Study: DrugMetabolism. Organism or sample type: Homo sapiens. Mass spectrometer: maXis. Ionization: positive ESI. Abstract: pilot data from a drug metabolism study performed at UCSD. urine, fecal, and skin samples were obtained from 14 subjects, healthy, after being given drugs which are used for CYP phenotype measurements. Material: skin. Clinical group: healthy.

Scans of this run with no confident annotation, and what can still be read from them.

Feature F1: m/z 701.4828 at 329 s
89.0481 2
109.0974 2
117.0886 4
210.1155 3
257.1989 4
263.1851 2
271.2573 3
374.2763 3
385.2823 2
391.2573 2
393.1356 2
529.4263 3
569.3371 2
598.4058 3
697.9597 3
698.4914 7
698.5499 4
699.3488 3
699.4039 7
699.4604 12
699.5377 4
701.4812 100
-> Best ion formula, uncertain: C36H70NaO11+. This scan alone may not settle the call.

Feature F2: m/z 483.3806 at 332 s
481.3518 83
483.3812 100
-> Ion formula C30H52NaO3+; adduct and structure open. This scan alone may not settle the call.

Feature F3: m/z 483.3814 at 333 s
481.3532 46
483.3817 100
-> Best ion formula, uncertain: C30H52NaO3+. This scan alone may not settle the call.

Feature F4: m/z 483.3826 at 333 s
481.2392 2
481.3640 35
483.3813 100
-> Best ion formula, uncertain: C30H52NaO3+. This scan alone may not settle the call.

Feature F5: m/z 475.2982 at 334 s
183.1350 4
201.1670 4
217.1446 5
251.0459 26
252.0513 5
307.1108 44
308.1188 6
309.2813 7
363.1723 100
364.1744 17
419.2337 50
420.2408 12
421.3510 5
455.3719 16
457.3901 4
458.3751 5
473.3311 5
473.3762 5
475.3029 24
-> Best ion formula, uncertain: C28H44O4P+.
Fragment ions: 307.1108 = C16H20O4P+; 363.1723 = C20H28O4P+; 419.2337 = C24H36O4P+
Structure candidates for C28H43O4P [M+H]+, most likely first: bis(2,4-ditert-butylphenyl) hydrogen phosphate, CC(C)(C)c1ccc(OP(=O)(O)Oc2ccc(C(C)(C)C)cc2C(C)(C)C)c(C(C)(C)C)c1 34%; bis(2,3-ditert-butylphenyl) hydrogen phosphate, CC(C)(C)c1cccc(OP(=O)(O)Oc2cccc(C(C)(C)C)c2C(C)(C)C)c1C(C)(C)C 4%; bis(3,5-ditert-butylphenyl) hydrogen phosphate, CC(C)(C)c1cc(OP(=O)(O)Oc2cc(C(C)(C)C)cc(C(C)(C)C)c2)cc(C(C)(C)C)c1 4%; not listed 58%

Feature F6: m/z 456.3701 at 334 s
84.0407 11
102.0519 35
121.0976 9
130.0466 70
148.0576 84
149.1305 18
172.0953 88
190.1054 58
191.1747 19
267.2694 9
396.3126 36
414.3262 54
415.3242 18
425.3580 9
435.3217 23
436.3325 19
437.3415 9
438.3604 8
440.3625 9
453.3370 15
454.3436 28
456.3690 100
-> Likely formula C26H49NO5 ([M+H]+, ion C26H50NO5+).

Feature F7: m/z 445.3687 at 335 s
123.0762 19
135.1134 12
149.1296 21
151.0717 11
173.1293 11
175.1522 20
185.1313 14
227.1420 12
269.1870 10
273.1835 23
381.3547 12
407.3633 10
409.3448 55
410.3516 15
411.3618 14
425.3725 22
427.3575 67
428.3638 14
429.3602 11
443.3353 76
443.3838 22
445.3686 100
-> Ion formula C29H49O3+; adduct and structure open. This scan alone may not settle the call.

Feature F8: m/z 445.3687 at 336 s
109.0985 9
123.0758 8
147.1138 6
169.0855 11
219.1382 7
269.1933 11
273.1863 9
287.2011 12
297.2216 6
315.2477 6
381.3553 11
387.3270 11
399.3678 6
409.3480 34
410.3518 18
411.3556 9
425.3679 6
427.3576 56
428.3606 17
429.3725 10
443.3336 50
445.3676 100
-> Best ion formula, uncertain: C29H49O3+.
Fragment ions: 169.0855 = C9H13O3+; 219.1382 = C14H19O2+; 273.1863 = C18H25O2+; 287.2011 = C19H27O2+; 387.3270 = C26H43O2+; 409.3480 = C29H45O+; 427.3576 = C29H47O2+; 445.3676 = C29H49O3+ (precursor)
Structure candidates for C29H48O3 [M+H]+, most likely first: 23-methylergosta-7, 22-diene-3beta, 5alpha, 6beta-triol, CC(=CC(C)C1CCC2C3=CC(O)C4(O)CC(O)CCC4(C)C3CCC21C)C(C)C(C)C 9%; CCC(CCC(C)C1CCC2C1(C)CCC1C23C=CC2(CC(O)CCC12C)OO3)C(C)C 8%; not listed 83%

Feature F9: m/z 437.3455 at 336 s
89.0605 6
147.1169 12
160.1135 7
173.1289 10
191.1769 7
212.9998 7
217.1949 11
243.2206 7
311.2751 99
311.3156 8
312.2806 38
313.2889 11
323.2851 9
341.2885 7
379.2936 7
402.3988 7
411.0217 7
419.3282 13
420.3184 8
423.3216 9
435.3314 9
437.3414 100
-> Best ion formula, uncertain: C30H45O2+. This scan alone may not settle the call.
Fragment ions: 147.1169 = C11H15+; 191.1769 = C14H23+; 217.1949 = C16H25+; 311.2751 = C23H35+; 313.2889 = C23H37+; 419.3282 = C30H43O+; 423.3216 = C29H43O2+; 437.3414 = C30H45O2+ (precursor)

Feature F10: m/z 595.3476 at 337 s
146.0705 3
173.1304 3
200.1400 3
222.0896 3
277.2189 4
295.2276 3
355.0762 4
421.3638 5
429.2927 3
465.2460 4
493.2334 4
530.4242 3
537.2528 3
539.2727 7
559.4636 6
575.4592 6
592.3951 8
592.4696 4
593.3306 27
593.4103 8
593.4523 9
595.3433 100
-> Best ion formula, uncertain: C30H52NaO10+. This ion alone may not settle the call.

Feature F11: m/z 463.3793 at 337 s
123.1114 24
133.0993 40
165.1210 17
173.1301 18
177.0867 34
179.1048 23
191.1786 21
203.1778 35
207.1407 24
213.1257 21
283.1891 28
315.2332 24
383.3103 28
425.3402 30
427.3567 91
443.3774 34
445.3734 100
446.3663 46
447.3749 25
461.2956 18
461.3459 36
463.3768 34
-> Best ion formula, uncertain: C29H51O4+. This scan alone may not settle the call.

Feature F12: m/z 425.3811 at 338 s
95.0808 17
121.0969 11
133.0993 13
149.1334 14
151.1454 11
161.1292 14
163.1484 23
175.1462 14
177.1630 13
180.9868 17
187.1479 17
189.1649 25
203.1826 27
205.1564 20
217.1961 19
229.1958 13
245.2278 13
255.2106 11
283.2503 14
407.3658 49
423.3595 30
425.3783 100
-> Best ion formula, uncertain: C30H49O+.
Fragment ions: 133.0993 = C10H13+; 149.1334 = C11H17+; 163.1484 = C12H19+; 175.1462 = C13H19+; 177.1630 = C13H21+; 187.1479 = C14H19+; 189.1649 = C14H21+; 205.1564 = C14H21O+; 217.1961 = C16H25+; 229.1958 = C17H25+; 245.2278 = C18H29+; 255.2106 = C19H27+; 407.3658 = C30H47+; 425.3783 = C30H49O+ (precursor)

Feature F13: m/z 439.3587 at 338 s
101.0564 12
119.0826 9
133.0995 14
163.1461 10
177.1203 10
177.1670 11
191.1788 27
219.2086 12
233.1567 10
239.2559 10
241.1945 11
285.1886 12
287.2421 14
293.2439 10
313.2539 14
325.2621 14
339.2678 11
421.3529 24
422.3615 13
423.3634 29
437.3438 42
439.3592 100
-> Ion formula C30H47O2+; adduct and structure open. This scan alone may not settle the call.

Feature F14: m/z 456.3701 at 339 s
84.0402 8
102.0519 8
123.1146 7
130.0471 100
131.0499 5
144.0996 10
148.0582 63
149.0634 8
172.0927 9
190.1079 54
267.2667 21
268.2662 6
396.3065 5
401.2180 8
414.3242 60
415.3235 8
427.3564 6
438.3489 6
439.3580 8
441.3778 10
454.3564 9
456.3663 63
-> Likely formula C26H49NO5 ([M+H]+, ion C26H50NO5+).

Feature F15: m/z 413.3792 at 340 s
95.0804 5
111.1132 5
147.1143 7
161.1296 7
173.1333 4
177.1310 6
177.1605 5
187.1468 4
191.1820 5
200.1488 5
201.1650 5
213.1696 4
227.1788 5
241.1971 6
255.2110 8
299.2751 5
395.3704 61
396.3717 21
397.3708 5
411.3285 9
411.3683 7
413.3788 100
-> Ion formula C29H49O+; adduct and structure open. This scan alone may not settle the call.

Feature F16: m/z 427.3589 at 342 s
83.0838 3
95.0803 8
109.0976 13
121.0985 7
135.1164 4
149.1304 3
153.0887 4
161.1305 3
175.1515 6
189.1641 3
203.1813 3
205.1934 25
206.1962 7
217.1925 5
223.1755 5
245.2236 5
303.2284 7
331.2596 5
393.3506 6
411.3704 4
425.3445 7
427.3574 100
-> Best ion formula, uncertain: C29H47O2+.

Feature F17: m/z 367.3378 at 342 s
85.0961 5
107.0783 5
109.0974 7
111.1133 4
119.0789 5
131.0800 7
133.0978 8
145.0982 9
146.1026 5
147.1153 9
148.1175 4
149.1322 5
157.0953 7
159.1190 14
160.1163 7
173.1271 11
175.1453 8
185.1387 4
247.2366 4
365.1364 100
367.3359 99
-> Best ion formula, uncertain: C27H43+. This scan alone may not settle the call.

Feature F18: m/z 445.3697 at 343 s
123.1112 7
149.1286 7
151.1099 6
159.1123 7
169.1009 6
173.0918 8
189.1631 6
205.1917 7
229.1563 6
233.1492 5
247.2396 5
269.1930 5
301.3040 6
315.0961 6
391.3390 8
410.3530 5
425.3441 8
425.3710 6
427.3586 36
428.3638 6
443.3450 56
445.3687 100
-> Ion formula C29H49O3+; adduct and structure open. This scan alone may not settle the call.

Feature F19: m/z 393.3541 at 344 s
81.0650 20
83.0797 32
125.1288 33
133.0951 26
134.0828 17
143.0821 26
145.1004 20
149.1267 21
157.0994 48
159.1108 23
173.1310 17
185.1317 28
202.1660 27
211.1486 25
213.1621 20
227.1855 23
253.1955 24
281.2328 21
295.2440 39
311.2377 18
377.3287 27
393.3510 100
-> Ion formula C29H45+; adduct and structure open. This scan alone may not settle the call.

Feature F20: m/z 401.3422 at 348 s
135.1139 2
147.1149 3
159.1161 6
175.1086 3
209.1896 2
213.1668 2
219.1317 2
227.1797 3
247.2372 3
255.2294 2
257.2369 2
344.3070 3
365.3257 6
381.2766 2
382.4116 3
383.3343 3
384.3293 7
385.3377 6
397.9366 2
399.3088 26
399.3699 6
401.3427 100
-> Best ion formula, uncertain: C27H45O2+.

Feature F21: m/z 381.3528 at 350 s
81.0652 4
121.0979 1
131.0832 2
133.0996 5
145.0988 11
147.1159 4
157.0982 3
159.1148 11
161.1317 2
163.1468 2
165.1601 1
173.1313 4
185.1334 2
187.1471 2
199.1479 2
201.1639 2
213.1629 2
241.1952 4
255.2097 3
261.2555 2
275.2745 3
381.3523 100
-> Ion formula C28H45+; adduct and structure open. Class: Steroids and steroid derivatives.
Fragment ions: 131.0832 = C10H11+; 133.0996 = C10H13+; 147.1159 = C11H15+; 159.1148 = C12H15+; 161.1317 = C12H17+; 163.1468 = C12H19+; 173.1313 = C13H17+; 185.1334 = C14H17+; 187.1471 = C14H19+; 199.1479 = C15H19+; 201.1639 = C15H21+; 213.1629 = C16H21+; 241.1952 = C18H25+; 255.2097 = C19H27+; 261.2555 = C19H33+; 275.2745 = C20H35+; 381.3523 = C28H45+ (precursor)

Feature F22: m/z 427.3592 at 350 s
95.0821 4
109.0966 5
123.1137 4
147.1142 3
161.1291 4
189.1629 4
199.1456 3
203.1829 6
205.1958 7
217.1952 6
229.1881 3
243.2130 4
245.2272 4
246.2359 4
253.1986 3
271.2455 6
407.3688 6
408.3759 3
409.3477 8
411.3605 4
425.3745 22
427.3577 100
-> Best ion formula, uncertain: C29H47O2+.
